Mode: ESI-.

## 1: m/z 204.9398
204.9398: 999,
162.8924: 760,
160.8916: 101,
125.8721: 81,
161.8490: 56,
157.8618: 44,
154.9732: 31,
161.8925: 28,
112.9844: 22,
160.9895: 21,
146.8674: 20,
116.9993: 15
Reads as inorganic or metal-containing ion. Elutes at 37.4 min. Energy setting: 21.5.

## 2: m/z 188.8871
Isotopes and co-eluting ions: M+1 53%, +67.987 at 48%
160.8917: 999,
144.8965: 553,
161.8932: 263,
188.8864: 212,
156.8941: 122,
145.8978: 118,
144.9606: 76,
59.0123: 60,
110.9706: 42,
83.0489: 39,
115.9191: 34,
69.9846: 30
Reads as inorganic or metal-containing ion. Elutes at 37.4 min. Energy setting: 21.5.

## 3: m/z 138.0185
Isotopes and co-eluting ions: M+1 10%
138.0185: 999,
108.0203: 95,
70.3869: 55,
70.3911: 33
Reads as inorganic or metal-containing ion. A better scan would help confirm this. Elutes at 37.3 min. Energy setting: 21.5.

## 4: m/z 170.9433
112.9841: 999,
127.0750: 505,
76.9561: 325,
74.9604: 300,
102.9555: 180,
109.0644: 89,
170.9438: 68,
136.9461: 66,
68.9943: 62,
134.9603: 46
Reads as inorganic or metal-containing ion. The spectrum may be mixed. Elutes at 37.4 min. Energy setting: 21.5.

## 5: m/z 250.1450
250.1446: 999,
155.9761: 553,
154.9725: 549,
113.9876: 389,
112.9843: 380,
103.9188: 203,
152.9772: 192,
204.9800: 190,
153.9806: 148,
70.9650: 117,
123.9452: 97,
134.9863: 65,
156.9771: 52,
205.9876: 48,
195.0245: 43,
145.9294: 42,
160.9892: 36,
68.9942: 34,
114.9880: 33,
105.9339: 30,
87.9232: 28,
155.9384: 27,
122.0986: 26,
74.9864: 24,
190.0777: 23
Reads as inorganic or metal-containing ion. The spectrum may be mixed. Elutes at 37.4 min. Energy setting: 21.5.

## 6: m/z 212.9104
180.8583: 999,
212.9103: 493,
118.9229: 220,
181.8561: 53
Reads as inorganic or metal-containing ion. The spectrum may be mixed. Elutes at 37.4 min. Energy setting: 21.5.

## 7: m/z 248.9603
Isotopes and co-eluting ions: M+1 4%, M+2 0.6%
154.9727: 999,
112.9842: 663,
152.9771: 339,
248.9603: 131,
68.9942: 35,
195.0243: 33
Reads as inorganic or metal-containing ion. Elutes at 37.3 min. Energy setting: 21.5.

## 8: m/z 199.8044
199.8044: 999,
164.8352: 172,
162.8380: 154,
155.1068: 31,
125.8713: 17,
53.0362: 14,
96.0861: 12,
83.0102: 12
Reads as inorganic or metal-containing ion. A better scan would help confirm this. Elutes at 37.3 min. Energy setting: 21.5.

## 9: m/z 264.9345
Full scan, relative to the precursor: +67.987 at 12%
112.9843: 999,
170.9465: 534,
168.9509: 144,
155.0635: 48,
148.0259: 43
Reads as inorganic or metal-containing ion. Elutes at 37.3 min. Energy setting: 21.5.

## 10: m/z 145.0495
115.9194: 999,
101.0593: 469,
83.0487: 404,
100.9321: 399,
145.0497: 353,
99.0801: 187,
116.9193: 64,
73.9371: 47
Reads as inorganic or metal-containing ion. A better scan would help confirm this. The spectrum may be mixed. Elutes at 37.3 min. Energy setting: 21.5.

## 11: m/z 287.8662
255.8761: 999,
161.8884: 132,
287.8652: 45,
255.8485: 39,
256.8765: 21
Reads as inorganic or metal-containing ion. A better scan would help confirm this. Elutes at 37.3 min. Energy setting: 21.5.

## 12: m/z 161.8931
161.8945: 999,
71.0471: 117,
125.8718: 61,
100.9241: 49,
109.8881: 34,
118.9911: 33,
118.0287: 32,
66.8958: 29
Reads as inorganic or metal-containing ion. A better scan would help confirm this. The spectrum may be mixed. Elutes at 37.4 min. Energy setting: 21.5.

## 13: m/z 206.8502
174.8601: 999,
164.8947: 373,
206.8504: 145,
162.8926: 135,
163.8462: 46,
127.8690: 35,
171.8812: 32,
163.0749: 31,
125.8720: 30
Reads as inorganic or metal-containing ion. The spectrum may be mixed. Elutes at 37.3 min. Energy setting: 21.5.

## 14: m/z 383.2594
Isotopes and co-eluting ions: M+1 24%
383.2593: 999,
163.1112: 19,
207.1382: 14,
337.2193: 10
Ion formula C25H35O3-; adduct and structure open. A better scan would help confirm this. Elutes at 37.4 min. Energy setting: 21.5.

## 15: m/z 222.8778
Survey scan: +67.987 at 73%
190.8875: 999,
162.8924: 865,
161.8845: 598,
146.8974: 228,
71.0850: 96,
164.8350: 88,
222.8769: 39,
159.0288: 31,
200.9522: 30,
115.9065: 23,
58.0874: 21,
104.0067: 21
Reads as inorganic or metal-containing ion. Elutes at 37.4 min. Energy setting: 21.5.

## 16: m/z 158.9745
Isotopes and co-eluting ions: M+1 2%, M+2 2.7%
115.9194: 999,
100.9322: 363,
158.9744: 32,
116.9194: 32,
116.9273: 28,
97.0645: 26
Reads as inorganic or metal-containing ion. Elutes at 37.4 min. Energy setting: 21.5.

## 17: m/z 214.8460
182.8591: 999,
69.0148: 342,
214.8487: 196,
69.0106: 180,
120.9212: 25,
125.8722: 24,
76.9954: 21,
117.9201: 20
Reads as inorganic or metal-containing ion. A better scan would help confirm this. The spectrum may be mixed. Elutes at 37.3 min. Energy setting: 21.5.

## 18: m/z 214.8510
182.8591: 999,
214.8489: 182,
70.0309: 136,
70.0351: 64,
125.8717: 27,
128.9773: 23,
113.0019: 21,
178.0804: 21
Reads as inorganic or metal-containing ion. A better scan would help confirm this. The spectrum may be mixed. Elutes at 37.4 min. Energy setting: 21.5.

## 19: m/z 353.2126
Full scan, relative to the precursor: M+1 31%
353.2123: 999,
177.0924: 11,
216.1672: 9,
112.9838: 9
Best ion formula, uncertain: C23H29O3-. Elutes at 37.4 min. Energy setting: 21.5.

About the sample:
Organism: Solanum lycopersicum
Instrument: Thermo Q Exactive Plus Orbitrap
Preparation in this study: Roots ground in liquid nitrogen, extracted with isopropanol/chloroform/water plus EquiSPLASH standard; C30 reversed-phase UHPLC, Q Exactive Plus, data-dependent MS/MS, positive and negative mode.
Treatment: control (no waterlogging)
Method: C30 reversed phase, negative mode
Extract: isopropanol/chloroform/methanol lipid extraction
Material: roots
Strain: Moneymaker
Study: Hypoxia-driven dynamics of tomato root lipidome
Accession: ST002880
